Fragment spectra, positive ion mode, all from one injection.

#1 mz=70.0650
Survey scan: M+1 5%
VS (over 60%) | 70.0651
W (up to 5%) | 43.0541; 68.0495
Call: The ion is C4H8N+. Possibly formed in the source. Eluted at 18.1 min. Collision energy 50.

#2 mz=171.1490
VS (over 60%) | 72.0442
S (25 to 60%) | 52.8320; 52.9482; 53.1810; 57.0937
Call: The ion is C9H19N2O+. This scan alone may not settle the call. Much of the strong signal is not assigned to this ion. Eluted at 18.2 min. Collision energy 50.

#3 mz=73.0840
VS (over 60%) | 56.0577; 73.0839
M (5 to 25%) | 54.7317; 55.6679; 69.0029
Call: The ion is C4H10N+. The selected precursor is its M+1 isotope peak. Eluted at 18.1 min. Collision energy 50.

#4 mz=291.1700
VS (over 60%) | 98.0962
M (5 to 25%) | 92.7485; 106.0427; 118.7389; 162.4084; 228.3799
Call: [M+H]+ of C16H22N2O3; best candidate, uncertain: ethyl piperidinoacetylaminobenzoate, CCOC(=O)c1ccc(NC(=O)CN2CCCCC2)cc1. This scan alone may not settle the call. Eluted at 18.2 min. Collision energy 50.
Chance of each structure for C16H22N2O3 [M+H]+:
- ethyl piperidinoacetylaminobenzoate, CCOC(=O)c1ccc(NC(=O)CN2CCCCC2)cc1 58%
- CN1CCCCC1C(=O)NC(Cc1ccccc1)C(=O)O 5%
- none of these 37%

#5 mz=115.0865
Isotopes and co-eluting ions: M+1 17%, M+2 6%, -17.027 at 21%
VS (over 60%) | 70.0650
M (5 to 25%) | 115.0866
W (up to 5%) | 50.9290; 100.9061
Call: Ion C5H11N2O+, likely [M+H]+ of C5H10N2O; structure open. Eluted at 18.2 min. Collision energy 50.
Chance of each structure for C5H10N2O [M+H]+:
- prolinamide, NC(=O)C1CCCN1 32%
- 3-aminopiperidin-2-one, NC1CCCNC1=O 3%
- none of these 65%

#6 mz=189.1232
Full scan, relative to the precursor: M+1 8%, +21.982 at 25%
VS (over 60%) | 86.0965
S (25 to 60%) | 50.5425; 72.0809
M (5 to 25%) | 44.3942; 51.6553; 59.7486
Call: Fragment formulas: 86.0965 C5H12N+, 72.0809 C4H10N+. Ion C8H17N2O3+, likely [M+H]+ of C8H16N2O3; structure open. Eluted at 18.2 min. Collision energy 50.

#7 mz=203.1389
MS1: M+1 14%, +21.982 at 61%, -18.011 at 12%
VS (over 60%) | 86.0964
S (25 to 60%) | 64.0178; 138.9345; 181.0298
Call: Fragments: 86.0964 C5H12N+, 64.0178 C4H2N+. Best ion formula, uncertain: C9H19N2O3+. Eluted at 18.1 min. Collision energy 50.
Chance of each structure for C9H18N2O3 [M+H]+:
- Leu-ala, CC(C)CC(N)C(=O)NC(C)C(=O)O 42%
- none of these 58%

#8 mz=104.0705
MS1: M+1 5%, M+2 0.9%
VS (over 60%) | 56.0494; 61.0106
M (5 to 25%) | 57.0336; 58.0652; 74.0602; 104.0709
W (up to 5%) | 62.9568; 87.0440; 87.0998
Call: Ion C4H10NO2+, likely [M+H]+ of C4H9NO2; structure open. Eluted at 18.2 min. Collision energy 50.
Chance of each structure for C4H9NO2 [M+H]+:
- (3-aminooxetan-3-yl)methanol, NC1(CO)COC1 11%
- none of these 89%

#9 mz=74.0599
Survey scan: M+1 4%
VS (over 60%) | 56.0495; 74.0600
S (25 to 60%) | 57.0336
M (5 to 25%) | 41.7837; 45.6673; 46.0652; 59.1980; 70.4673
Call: Fragments: 57.0336 C3H5O+, 56.0495 C3H6N+, 46.0652 C2H8N+. Ion C3H8NO+, likely [M+H]+ of C3H7NO; structure open. Eluted at 18.2 min. Collision energy 50.
Chance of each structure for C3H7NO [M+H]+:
- Aminoacetone, CC(=O)CN 39%
- Propanamide, CCC(N)=O 9%
- 2-aminoprop-2-en-1-ol, C=C(N)CO 3%
- none of these 49%

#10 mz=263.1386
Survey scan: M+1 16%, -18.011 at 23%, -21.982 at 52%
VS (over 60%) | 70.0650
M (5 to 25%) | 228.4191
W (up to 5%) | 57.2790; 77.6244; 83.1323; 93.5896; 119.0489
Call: Ion C14H19N2O3+, likely [M+H]+ of C14H18N2O3; structure open. This scan alone may not settle the call. Eluted at 18.2 min. Collision energy 50.
Chance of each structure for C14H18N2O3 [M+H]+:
- Prolylyphenylalanine, O=C(O)C(Cc1ccccc1)NC(=O)C1CCCN1 29%
- none of these 71%

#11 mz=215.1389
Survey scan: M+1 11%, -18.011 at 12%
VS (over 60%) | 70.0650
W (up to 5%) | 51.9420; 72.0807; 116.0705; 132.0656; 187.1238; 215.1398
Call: Likely H-Pro-Val-OH, CC(C)C(NC(=O)C1CCCN1)C(=O)O or a close isomer (C10H18N2O3, [M+H]+). Eluted at 18.1 min. Collision energy 50.
Chance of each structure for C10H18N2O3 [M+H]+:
- H-Pro-Val-OH, CC(C)C(NC(=O)C1CCCN1)C(=O)O 78%
- none of these 22%

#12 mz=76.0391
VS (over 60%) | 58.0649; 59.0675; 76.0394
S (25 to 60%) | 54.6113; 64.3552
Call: Best ion formula, uncertain: C2H6NO2+. Much of the strong signal is not assigned to this ion. Eluted at 18.2 min. Collision energy 50.

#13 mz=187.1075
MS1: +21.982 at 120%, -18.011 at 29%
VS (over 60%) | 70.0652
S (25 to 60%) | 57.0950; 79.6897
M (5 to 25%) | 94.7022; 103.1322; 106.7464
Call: The ion is C8H15N2O3+. This scan alone may not settle the call. Much of the strong signal is not assigned to this ion. Eluted at 18.2 min. Collision energy 50.

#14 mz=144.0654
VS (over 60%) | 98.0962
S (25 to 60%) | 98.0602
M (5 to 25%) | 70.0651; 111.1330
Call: The ion is C6H10NO3+. Much of the strong signal is not assigned to this ion. The spectrum may be mixed. Eluted at 18.2 min. Collision energy 50.

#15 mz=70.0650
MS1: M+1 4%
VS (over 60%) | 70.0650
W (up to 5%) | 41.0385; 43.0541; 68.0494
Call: Assigned ions: 43.0541 C3H7+, 41.0385 C3H5+. The ion is C4H8N+. Eluted at 18.2 min. Collision energy 50.

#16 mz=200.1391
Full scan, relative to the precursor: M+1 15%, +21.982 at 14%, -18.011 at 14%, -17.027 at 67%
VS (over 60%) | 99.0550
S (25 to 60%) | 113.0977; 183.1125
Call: Peaks explained: 183.1125 C9H15N2O2+, 99.0550 C4H7N2O+. Ion C9H18N3O2+, likely [M+H]+ of C9H17N3O2; structure open. Eluted at 18.2 min. Collision energy 50.

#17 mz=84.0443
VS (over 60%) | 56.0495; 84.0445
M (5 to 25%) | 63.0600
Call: Ion C4H6NO+, likely [M+H]+ of C4H5NO; structure open. This scan alone may not settle the call. The spectrum may be mixed. Eluted at 18.1 min. Collision energy 50.

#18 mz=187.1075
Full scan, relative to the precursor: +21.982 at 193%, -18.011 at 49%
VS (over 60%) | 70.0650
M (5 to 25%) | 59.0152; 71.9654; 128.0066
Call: Ion C8H15N2O3+, likely [M+H]+ of C8H14N2O3; structure open. Eluted at 18.1 min. Collision energy 50.
Chance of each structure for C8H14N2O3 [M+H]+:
- Alanyl-proline, CC(N)C(=O)N1CCCC1C(=O)O 35%
- Methyl prolylglycinate, COC(=O)CNC(=O)C1CCCN1 5%
- none of these 60%

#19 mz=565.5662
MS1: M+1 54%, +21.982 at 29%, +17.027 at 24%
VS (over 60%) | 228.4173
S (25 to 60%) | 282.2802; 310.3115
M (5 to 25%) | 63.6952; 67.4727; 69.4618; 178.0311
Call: The ion is C36H73N2O2+. Much of the strong signal is not assigned to this ion. Eluted at 18.2 min. Collision energy 50.

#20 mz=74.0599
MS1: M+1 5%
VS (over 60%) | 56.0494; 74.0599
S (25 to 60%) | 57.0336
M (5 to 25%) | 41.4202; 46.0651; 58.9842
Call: Fragment formulas: 57.0336 C3H5O+, 56.0494 C3H6N+, 46.0651 C2H8N+. Ion C3H8NO+, likely [M+H]+ of C3H7NO; structure open. Eluted at 18.1 min. Collision energy 50.
Chance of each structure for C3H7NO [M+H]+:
- Aminoacetone, CC(=O)CN 39%
- Propanamide, CCC(N)=O 9%
- 2-aminoprop-2-en-1-ol, C=C(N)CO 3%
- none of these 49%

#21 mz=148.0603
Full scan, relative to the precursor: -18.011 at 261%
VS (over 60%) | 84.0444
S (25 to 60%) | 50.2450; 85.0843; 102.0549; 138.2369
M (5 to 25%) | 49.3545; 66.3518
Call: Ion C5H10NO4+, likely [M+H]+ of C5H9NO4; structure open. Eluted at 18.1 min. Collision energy 50.
Chance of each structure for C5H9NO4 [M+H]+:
- glutamic acid, NC(CCC(=O)O)C(=O)O 43%
- threo-beta-Methylaspartic acid, CC(C(=O)O)C(N)C(=O)O 11%
- 3-(Carboxymethylamino)propanoic acid, O=C(O)CCNCC(=O)O 7%
- none of these 39%

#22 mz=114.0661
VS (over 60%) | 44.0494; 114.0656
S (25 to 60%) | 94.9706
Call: Likely Creatinine, CN1CC(=O)NC1=N (C4H7N3O, [M+H]+). This scan alone may not settle the call. The spectrum may be mixed. Eluted at 18.2 min. Collision energy 50.
Chance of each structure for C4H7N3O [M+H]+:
- Creatinine, CN1CC(=O)NC1=N 74%
- none of these 26%

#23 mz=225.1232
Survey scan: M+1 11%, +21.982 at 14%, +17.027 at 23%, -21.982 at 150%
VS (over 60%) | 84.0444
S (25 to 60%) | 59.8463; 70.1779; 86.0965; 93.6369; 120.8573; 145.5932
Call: Assigned ions: 86.0965 C5H12N+, 84.0444 C4H6NO+. The ion is C11H17N2O3+. Much of the strong signal is not assigned to this ion. Eluted at 18.2 min. Collision energy 50.

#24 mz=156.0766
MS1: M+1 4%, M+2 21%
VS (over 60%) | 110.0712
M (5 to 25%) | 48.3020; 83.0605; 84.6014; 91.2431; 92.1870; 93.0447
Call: Assigned ions: 110.0712 C5H8N3+, 93.0447 C5H5N2+, 83.0605 C4H7N2+. Likely histidine, NC(Cc1c[nH]cn1)C(=O)O (C6H9N3O2, [M+H]+). Class: Carboxylic acids and derivatives. Eluted at 18.1 min. Collision energy 50.
Chance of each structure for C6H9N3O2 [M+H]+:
- histidine, NC(Cc1c[nH]cn1)C(=O)O 78%
- none of these 22%

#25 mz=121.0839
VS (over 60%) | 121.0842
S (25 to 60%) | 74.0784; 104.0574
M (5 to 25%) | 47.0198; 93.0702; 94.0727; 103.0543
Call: The ion is C8H10N+. The selected precursor is its M+1 isotope peak. The spectrum may be mixed. Eluted at 18.1 min. Collision energy 50.

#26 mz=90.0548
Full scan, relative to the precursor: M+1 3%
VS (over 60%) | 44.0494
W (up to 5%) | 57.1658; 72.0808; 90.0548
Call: [M+H]+ of C3H7NO2; best candidate, uncertain: Alanine, CC(N)C(=O)O. Eluted at 18.1 min. Collision energy 50.
Chance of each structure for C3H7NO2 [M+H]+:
- Alanine, CC(N)C(=O)O 51%
- Sarcosine, CNCC(=O)O 13%
- none of these 36%

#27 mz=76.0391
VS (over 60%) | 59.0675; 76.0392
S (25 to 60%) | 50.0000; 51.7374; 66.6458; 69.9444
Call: Best ion formula, uncertain: C2H6NO2+. Much of the strong signal is not assigned to this ion. Eluted at 18.1 min. Collision energy 50.

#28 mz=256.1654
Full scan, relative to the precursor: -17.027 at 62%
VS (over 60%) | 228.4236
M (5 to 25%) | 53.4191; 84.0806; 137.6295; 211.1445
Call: Fragment formulas: 211.1445 C11H19N2O2+, 84.0806 C5H10N+. Best ion formula, uncertain: C12H22N3O3+. Much of the strong signal is not assigned to this ion. Eluted at 18.1 min. Collision energy 50.

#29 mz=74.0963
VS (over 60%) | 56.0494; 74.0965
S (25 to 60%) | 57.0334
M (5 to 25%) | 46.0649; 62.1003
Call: Best ion formula, uncertain: C4H12N+. The spectrum may be mixed. Eluted at 18.1 min. Collision energy 50.

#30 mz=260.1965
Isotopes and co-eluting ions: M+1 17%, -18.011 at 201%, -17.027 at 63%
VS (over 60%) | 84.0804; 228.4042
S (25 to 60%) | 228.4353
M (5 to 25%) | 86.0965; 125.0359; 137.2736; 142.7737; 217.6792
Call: Assigned ions: 86.0965 C5H12N+, 84.0804 C5H10N+. Likely H-Lys-Leu-OH, CC(C)CC(NC(=O)C(N)CCCCN)C(=O)O or a close isomer (C12H25N3O3, [M+H]+). Much of the strong signal is not assigned to this ion. Eluted at 18.2 min. Collision energy 50.

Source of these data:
Species: Escherichia coli
Mass spectrometer: Thermo Orbitrap Exploris 240
Dose: 4x MIC
Time: 4 h
Strain: clinical isolate
Material: culture supernatant
Project: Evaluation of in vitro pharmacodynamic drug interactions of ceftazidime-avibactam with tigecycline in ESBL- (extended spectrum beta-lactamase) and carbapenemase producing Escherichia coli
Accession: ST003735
